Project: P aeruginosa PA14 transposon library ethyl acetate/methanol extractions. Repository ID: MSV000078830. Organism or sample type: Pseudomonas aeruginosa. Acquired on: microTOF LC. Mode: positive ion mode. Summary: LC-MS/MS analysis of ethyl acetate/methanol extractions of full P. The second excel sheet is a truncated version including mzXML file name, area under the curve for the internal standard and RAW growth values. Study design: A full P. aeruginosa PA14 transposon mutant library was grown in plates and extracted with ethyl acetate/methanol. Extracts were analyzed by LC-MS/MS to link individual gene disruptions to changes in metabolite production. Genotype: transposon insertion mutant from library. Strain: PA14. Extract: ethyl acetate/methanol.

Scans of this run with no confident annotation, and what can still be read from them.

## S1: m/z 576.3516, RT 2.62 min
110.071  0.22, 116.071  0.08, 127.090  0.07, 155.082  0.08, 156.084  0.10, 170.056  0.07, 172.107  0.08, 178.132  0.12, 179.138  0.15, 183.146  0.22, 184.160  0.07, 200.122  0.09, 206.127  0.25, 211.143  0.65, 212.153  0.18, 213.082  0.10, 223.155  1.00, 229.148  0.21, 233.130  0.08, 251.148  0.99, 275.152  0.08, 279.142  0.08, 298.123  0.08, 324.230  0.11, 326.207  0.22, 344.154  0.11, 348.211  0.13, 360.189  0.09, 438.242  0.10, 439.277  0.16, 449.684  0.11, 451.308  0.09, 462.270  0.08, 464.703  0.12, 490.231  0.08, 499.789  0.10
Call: Ion formula probably C28H46N7O6+.
Peak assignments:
110.071 C5H8N3+
116.071 C5H10NO2+
155.082 C7H11N2O2+
170.056 C6H8N3O3+
172.107 C7H14N3O2+
178.132 C10H16N3+
179.138 C7H19N2O3+
211.143 C11H19N2O2+
344.154 C13H22N5O6+
462.270 C23H36N5O5+ (loss of C5H10N2O)
Candidates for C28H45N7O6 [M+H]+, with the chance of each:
CC(C)CC(NC(=O)C1CCCN1C(=O)C(CC(C)C)NC(=O)C(N)Cc1cnc[nH]1)C(=O)N1CCCC1C(=O)O (0.17)
CC(C)CC(N)C(=O)NC(Cc1cnc[nH]1)C(=O)N1CCCC1C(=O)NC(CC(C)C)C(=O)N1CCCC1C(=O)O (in silico) (0.08)
none of these (0.75)

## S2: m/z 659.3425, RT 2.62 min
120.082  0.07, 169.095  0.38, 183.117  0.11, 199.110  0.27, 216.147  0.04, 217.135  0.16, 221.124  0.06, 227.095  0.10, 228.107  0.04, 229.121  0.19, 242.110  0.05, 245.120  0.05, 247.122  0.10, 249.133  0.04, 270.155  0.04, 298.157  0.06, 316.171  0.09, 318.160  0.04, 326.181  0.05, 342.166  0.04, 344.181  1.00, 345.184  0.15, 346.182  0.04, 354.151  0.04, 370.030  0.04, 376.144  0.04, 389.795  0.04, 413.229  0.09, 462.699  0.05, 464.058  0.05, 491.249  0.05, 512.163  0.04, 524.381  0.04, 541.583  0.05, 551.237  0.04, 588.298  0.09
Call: C32H47N6O9+; most likely C32H46N6O9 as [M+H]+. No structure assigned. Class: Carboxylic acids and derivatives. A better scan would help confirm this.
Peak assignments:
120.082 C8H10N+
183.117 C14H15+
199.110 C14H15O+
217.135 C13H17N2O+
221.124 C7H17N4O4+
227.095 C12H11N4O+
242.110 C5H16N5O6+
247.122 C17H15N2+
376.144 C13H22N5O8+
Candidates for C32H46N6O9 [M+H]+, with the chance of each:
CC(N)C(=O)N1CCCC1C(=O)NC(Cc1ccccc1)C(=O)N1CCCC1C(=O)NC(CCC(=O)O)C(=O)NC(C(=O)O)C(C)C (in silico) (0.20)
none of these (0.80)

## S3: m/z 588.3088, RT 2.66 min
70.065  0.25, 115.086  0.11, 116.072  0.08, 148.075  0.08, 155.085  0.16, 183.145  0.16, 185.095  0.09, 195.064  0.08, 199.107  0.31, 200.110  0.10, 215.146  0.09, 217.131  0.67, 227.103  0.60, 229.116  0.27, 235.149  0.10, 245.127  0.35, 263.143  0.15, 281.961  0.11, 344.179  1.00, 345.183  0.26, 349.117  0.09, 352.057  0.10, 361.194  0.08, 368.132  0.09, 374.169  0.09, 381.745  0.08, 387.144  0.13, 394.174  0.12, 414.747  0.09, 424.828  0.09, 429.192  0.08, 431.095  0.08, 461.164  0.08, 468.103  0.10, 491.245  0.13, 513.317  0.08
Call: C29H42N5O8+; most likely C29H41N5O8 as [M+H]+. No structure assigned. A better scan would help confirm this.
Peak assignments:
70.065 C4H8N+
115.086 C5H11N2O+
116.072 C5H10NO2+
148.075 C9H10NO+
155.085 C12H11+
185.095 C13H13O+
199.107 C9H15N2O3+
227.103 C10H15N2O4+
235.149 C18H19+
263.143 C19H19O+
349.117 C15H17N4O6+
387.144 C21H23O7+
429.192 C24H29O7+ (loss of C5H13N5O)
461.164 C21H25N4O8+ (loss of C8H17N)
491.245 C24H35N4O7+ (loss of C5H7NO)

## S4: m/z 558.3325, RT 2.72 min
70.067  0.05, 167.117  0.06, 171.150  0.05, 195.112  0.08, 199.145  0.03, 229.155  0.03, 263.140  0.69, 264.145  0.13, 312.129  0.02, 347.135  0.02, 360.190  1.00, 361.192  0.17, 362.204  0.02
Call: [M+H]+ of C29H43N5O6; probably CC(C)C(N)C(=O)NC(C(=O)N1CCCC1C(=O)N1CCCC1C(=O)NC(Cc1ccccc1)C(=O)O)C(C)C or a near isomer.
Peak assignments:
167.117 C9H15N2O+
171.150 C9H19N2O+
195.112 C10H15N2O2+
263.140 C14H19N2O3+
Candidates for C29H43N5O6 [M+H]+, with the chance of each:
CC(C)C(N)C(=O)NC(C(=O)N1CCCC1C(=O)N1CCCC1C(=O)NC(Cc1ccccc1)C(=O)O)C(C)C (0.78)
none of these (0.22)

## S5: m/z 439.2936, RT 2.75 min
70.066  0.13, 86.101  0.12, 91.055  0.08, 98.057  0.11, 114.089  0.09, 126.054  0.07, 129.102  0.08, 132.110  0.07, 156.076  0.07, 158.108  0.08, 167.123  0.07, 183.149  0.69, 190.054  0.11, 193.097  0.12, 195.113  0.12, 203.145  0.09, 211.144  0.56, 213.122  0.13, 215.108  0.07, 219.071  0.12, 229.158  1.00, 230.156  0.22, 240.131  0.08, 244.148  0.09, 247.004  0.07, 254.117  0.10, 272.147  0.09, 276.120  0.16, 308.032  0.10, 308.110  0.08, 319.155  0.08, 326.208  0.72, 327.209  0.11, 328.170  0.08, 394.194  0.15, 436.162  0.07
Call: C22H39N4O5+; most likely C22H38N4O5 as [M+H]+. No structure assigned. Class: Polypeptides. A better scan would help confirm this.
Peak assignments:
70.066 C4H8N+
91.055 C7H7+
129.102 C6H13N2O+
156.076 C6H10N3O2+
183.149 C10H19N2O+
193.097 C10H13N2O2+
195.113 C10H15N2O2+
203.145 C14H19O+
211.144 C11H19N2O2+
215.108 C14H15O2+
219.071 C6H11N4O5+
229.158 C16H21O+
230.156 C15H20NO+
272.147 C13H22NO5+ (loss of C9H17N3)

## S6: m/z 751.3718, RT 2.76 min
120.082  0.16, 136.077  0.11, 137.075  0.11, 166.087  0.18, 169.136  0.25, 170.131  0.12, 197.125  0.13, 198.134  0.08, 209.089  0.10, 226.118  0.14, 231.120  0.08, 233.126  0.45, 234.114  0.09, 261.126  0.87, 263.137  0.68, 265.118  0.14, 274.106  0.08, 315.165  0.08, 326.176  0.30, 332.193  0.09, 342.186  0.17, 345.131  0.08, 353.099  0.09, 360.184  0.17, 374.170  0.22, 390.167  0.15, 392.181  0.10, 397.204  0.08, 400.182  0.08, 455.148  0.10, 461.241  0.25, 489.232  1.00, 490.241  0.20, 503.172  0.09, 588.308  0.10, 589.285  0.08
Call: Tentatively CC(C)C(NC(=O)C1CCCN1C(=O)C(N)Cc1ccc(O)cc1)C(=O)NC(CCC(=O)O)C(=O)N1CCCC1C(=O)NC(Cc1ccccc1)C(=O)O or a related isomer (C38H50N6O10, [M+H]+).
Peak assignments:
120.082 C8H10N+
136.077 C8H10NO+
166.087 C9H12NO2+
197.125 C5H17N4O4+
198.134 C8H16N5O+
226.118 C10H16N3O3+
234.114 C13H16NO3+
326.176 C20H24NO3+
Candidates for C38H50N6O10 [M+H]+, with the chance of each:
CC(C)C(NC(=O)C1CCCN1C(=O)C(N)Cc1ccc(O)cc1)C(=O)NC(CCC(=O)O)C(=O)N1CCCC1C(=O)NC(Cc1ccccc1)C(=O)O (0.70)
none of these (0.30)

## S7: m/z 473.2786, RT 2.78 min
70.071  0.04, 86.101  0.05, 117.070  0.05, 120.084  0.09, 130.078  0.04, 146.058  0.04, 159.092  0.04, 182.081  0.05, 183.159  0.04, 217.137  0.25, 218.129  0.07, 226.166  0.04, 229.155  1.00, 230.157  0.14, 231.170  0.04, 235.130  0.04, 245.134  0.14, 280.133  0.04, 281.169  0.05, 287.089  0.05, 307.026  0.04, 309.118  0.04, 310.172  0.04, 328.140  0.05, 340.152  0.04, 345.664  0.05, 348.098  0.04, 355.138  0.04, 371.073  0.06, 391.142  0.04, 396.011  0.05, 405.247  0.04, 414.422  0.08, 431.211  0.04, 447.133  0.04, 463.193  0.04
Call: C25H37N4O5+; most likely C25H36N4O5 as [M+H]+. No structure assigned. Class: Polypeptides. A better scan would help confirm this.
Peak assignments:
117.070 C9H9+
182.081 C9H12NO3+
218.129 C12H16N3O+
229.155 C11H21N2O3+
245.134 C19H17+
287.089 C16H15O5+ (loss of C9H22N4)
340.152 C20H22NO4+ (loss of C5H15N3O)
405.247 C21H33N4O4+ (loss of C4H4O)
Candidates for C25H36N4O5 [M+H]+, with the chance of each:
CCC(C)C(NC(=O)C1CCCN1C(=O)C(Cc1ccccc1)NC(=O)C1CCCN1)C(=O)O (in silico) (0.15)
CC(C)CC(NC(=O)C1CCCN1C(=O)C(Cc1ccccc1)NC(=O)C1CCCN1)C(=O)O (in silico) (0.03)
none of these (0.82)

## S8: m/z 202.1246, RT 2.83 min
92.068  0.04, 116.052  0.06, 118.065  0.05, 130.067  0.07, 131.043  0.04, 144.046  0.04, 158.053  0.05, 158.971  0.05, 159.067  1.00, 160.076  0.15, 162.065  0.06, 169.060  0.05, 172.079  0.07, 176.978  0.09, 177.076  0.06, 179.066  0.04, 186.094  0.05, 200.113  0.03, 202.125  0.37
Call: Tentatively 2-butyl-1H-quinolin-4-one, CCCCc1cc(=O)c2ccccc2[nH]1 (C13H15NO, [M+H]+). A better scan would help confirm this.
Peak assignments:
118.065 C8H8N+ (loss of C5H8O)
160.076 C10H10NO+ (loss of C3H6)
202.125 precursor
Candidates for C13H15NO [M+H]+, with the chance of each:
2-butyl-1H-quinolin-4-one, CCCCc1cc(=O)c2ccccc2[nH]1 (0.51)
2-(2-methylpropyl)-1H-quinolin-4-one, CC(C)Cc1cc(=O)c2ccccc2[nH]1 (0.05)
3-butyl-1H-quinolin-4-one, CCCCc1c[nH]c2ccccc2c1=O (0.03)
none of these (0.41)
